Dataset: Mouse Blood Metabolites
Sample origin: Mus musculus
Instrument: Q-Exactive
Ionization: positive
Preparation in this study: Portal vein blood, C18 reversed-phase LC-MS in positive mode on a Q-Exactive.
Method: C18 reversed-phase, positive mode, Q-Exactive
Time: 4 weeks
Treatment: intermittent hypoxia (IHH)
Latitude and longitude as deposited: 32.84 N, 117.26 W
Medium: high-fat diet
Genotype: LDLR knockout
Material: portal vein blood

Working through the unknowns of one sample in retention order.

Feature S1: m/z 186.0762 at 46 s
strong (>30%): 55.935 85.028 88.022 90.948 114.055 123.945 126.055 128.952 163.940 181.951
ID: Reads as inorganic or metal-containing ion. Estimated probability 0.80.

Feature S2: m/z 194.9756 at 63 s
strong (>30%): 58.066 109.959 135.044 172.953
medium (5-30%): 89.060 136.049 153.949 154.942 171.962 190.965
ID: No formula scored well. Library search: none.

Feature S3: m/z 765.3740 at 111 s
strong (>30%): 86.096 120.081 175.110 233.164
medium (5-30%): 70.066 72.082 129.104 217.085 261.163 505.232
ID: Main product ions: 233.164 C14H21N2O+, 120.081 C8H10N+, 86.096 C5H12N+. Likely formula C34H52N8O12 ([M+H]+, ion C34H53N8O12+). Estimated probability 0.85.
